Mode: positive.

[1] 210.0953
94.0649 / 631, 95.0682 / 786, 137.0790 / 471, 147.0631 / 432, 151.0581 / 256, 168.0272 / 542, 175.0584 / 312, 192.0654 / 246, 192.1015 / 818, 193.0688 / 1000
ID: Neutral losses: NH3 to 193.0688, H2O + NH3 to 175.0584. Composition C10H13N2O3+; not identified further. The selected precursor is its M+1 isotope peak. Observed at 433 s.

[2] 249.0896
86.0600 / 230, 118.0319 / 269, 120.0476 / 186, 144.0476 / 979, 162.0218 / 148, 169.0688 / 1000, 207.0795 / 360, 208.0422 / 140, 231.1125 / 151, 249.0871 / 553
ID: Neutral losses: C2H2O to 207.0795, C5H7NO3 to 120.0476. Low-mass fragments fit 86.0600 C4H8NO+. Observed at 433 s.

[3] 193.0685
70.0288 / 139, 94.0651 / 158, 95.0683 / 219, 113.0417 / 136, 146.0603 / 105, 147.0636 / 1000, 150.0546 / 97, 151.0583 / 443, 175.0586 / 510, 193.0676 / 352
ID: Neutral losses: H2O to 175.0586, C2H2O to 151.0583, CH2O2 to 147.0636. Composition C10H10NO3+; not identified further. The selected precursor is its M+1 isotope peak. Observed at 433 s.

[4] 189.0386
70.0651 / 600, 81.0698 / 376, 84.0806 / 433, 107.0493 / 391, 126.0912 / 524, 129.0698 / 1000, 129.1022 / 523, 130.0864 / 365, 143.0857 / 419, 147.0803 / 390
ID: Tentative composition C6H6N4NaO2+. Another ion of the same compound would help confirm this. Observed at 434 s.

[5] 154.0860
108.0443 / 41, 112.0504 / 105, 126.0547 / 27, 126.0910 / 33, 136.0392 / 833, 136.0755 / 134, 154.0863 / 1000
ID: Neutral losses: H2O to 136.0755. Ion C8H12NO2+, likely [M+H]+ of C8H11NO2; structure open. Observed at 435 s.

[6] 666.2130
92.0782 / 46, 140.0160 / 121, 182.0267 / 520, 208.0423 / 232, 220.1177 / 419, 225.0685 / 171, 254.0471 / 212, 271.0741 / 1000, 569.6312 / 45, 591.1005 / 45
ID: Formula candidates: C30H40N3O10S2+ (score 0.09, explains 82%). Observed at 435 s.

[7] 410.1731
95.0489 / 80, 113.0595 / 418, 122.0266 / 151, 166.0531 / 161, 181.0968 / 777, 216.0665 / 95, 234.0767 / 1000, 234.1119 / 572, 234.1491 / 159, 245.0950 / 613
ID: Low-mass fragments fit 113.0595 C6H9O2+, 95.0489 C6H7O+. Observed at 438 s.

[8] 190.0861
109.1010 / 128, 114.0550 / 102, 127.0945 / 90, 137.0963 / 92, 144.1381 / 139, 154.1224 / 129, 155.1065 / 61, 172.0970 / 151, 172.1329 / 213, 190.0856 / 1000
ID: Tentative composition C11H12NO2+. Possibly formed in the source. Observed at 440 s.

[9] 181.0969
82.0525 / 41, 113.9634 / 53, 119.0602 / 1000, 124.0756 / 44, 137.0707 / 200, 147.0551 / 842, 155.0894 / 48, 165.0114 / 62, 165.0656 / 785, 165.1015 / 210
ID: Tentative composition C9H13N2O2+. This scan alone may not settle the call. Observed at 440 s.

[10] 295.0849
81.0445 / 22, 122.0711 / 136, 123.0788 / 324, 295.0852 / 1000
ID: Ion C12H15N4O3S+, likely [M+H]+ of C12H14N4O3S; structure open. Observed at 441 s.
Structure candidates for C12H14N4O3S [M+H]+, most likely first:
- 0.14 Cc1ncc(Cn2c(C)c(CC(=O)O)sc2=O)c(N)n1 (in silico)
- 0.03 Cc1ncc(C[n+]2csc(C(O)C(=O)[O-])c2C)c(N)n1 (in silico)
- 0.83 none of these

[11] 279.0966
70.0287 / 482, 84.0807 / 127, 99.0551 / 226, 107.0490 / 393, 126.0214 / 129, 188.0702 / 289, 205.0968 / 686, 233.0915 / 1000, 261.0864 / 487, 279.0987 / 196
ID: Neutral losses: H2O to 261.0864, CH2O2 to 233.0915, C2H2O3 to 205.0968. Ion C13H15N2O5+, likely [M+H]+ of C13H14N2O5; structure open. Likely class: Carboxylic acids and derivatives. This scan alone may not settle the call. Observed at 443 s.
Structure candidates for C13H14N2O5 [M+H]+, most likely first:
- 0.15 O=C(O)CC1NC(=O)C(Cc2ccc(O)cc2)NC1=O (in silico)
- 0.85 none of these

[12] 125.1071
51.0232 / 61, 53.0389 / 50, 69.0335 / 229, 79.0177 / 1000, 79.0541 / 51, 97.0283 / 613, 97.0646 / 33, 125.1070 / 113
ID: Composition C7H13N2+; not identified further. Another ion of the same compound would help confirm this. Some main peaks are unassigned, so the spectrum may be mixed. Observed at 444 s.

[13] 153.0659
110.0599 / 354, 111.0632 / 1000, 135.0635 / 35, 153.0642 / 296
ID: Neutral losses: HNCO to 110.0599. Low-mass fragments fit 110.0599 C6H8NO+. Observed at 445 s.

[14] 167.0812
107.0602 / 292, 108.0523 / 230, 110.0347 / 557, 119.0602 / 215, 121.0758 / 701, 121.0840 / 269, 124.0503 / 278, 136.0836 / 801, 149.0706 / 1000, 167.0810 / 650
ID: Neutral losses: H2O to 149.0706, CH2O2 to 121.0758, C2H4O2 to 107.0602. Ion C8H11N2O2+, likely [M+H]+ of C8H10N2O2; structure open. Observed at 445 s.
Structure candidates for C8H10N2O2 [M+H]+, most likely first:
- 0.15 5,7,8,9-tetrahydrooxepino[3,4-b]pyrazin-8-ol, OC1COCc2nccnc2C1
- 0.05 [(7S)-7,8-dihydro-5H-pyrano[3,4-b]pyrazin-7-yl]methanol, OCC1Cc2nccnc2CO1
- 0.80 none of these

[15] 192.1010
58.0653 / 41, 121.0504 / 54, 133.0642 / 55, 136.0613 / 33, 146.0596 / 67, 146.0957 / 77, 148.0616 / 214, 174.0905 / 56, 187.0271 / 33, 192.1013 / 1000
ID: Neutral losses: H2O to 174.0905, CH2O2 to 146.0957, C2H6O to 146.0596. Tentative composition C11H14NO2+. This scan alone may not settle the call. Observed at 447 s.

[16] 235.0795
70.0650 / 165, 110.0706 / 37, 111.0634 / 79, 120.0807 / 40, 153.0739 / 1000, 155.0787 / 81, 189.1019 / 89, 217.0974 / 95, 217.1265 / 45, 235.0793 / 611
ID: Ion C8H12N4NaO3+, likely [M+Na]+ of C8H12N4O3; structure open. Another ion of the same compound would help confirm this. Observed at 448 s.

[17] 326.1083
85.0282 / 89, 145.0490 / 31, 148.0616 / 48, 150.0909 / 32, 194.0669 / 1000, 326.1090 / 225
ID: Neutral losses: C5H8O4 to 194.0669. Low-mass fragments fit 85.0282 C4H5O2+. Formula candidates: C12H24NO5S2+ (score 0.27, explains 84%). Observed at 448 s.

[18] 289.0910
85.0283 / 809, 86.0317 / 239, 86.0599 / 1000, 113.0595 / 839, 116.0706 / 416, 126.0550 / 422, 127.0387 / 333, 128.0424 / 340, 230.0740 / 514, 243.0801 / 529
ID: Neutral losses: C6H10O5 to 127.0387, C6H8O6 to 113.0595. Tentative composition C12H17O8+. Another ion of the same compound would help confirm this. Observed at 449 s.

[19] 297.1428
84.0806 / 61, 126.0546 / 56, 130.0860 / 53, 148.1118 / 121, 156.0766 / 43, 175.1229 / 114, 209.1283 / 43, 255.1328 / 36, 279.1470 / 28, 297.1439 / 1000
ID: Neutral losses: C2H2O to 255.1328. Low-mass fragments fit 148.1118 C10H14N+, 130.0860 C6H12NO2+, 126.0546 C6H8NO2+, 84.0806 C5H10N+. Observed at 450 s.

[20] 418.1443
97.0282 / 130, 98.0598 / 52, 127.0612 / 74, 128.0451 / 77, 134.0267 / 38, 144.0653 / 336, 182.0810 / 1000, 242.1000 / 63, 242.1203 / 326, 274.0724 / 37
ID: Low-mass fragments fit 144.0653 C6H10NO3+, 98.0598 C5H8NO+, 97.0282 C5H5O2+. Observed at 451 s.

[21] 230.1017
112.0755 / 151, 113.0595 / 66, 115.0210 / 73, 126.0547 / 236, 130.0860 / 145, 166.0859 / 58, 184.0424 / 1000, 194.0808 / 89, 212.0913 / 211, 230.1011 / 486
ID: Neutral losses: H2O to 212.0913. Ion C10H16NO5+, likely [M+H]+ of C10H15NO5; structure open. Observed at 459 s.

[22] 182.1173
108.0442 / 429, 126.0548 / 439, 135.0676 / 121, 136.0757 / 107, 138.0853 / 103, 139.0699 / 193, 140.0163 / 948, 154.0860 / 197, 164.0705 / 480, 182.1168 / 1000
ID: Neutral losses: C2H4 to 154.0860, C2H6O to 136.0757, C4H8 to 126.0548. Ion C10H16NO2+, likely [M+H]+ of C10H15NO2; structure open. Observed at 460 s.

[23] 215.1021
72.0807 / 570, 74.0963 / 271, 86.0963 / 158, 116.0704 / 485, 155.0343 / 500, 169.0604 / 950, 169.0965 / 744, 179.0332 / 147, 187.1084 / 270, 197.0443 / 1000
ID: Neutral losses: CO to 187.1084, CH2O2 to 169.0965, C2H6O to 169.0604. Ion C9H15N2O4+, likely [M+H]+ of C9H14N2O4; structure open. Observed at 461 s.

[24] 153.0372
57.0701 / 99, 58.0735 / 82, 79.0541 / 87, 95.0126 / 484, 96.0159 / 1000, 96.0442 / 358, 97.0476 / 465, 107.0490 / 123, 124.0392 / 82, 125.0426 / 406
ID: Neutral losses: CO to 125.0426. Composition C7H6NO3+; not identified further. The selected precursor is its M+1 isotope peak. Observed at 463 s.

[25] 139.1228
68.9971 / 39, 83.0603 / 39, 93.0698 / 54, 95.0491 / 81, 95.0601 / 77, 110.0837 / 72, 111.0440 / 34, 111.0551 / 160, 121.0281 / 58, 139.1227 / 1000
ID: Neutral losses: C4H8 to 83.0603. Tentative composition C8H15N2+. Observed at 463 s.

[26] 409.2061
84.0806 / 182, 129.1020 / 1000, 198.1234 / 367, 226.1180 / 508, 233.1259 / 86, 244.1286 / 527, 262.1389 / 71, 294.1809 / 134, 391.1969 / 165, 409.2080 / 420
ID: Neutral losses: H2O to 391.1969. Tentatively Asp-Lys-Phe, NCCCCC(NC(=O)C(N)CC(=O)O)C(=O)NC(Cc1ccccc1)C(=O)O or a related isomer (C19H28N4O6, [M+H]+). Likely class: Polypeptides. Observed at 464 s.
Structure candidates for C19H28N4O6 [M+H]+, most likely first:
- 0.56 Asp-Lys-Phe, NCCCCC(NC(=O)C(N)CC(=O)O)C(=O)NC(Cc1ccccc1)C(=O)O
- 0.44 none of these

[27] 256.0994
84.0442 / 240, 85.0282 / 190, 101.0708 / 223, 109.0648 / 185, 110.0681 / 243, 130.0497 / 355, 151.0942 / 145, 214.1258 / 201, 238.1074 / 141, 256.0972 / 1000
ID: Low-mass fragments fit 130.0497 C5H8NO3+, 109.0648 C7H9O+, 85.0282 C4H5O2+, 84.0442 C4H6NO+. Observed at 464 s.

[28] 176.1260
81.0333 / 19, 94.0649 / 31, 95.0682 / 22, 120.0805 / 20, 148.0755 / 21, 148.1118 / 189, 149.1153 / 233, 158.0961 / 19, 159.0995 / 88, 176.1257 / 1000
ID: Neutral losses: NH3 to 159.0995, HCN to 149.1153. Composition C11H15N2+; not identified further. The selected precursor is its M+1 isotope peak. Observed at 467 s.

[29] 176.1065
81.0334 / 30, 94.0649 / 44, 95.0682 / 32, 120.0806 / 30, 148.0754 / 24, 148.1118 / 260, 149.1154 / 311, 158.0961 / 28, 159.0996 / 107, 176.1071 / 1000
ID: Neutral losses: CO to 148.1118. Ion C11H14NO+, likely [M+H]+ of C11H13NO; structure open. Observed at 467 s.

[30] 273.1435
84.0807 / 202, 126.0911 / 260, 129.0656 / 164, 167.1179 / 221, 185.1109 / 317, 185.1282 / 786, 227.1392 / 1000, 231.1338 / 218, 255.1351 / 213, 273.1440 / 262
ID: Neutral losses: C2H2O to 231.1338, CH2O2 to 227.1392. Ion C12H21N2O5+, likely [M+H]+ of C12H20N2O5; structure open. Observed at 467 s.

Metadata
Organism or sample type: Homo sapiens
Material: urine
Method: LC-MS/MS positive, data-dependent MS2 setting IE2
Treatment: smokers
Data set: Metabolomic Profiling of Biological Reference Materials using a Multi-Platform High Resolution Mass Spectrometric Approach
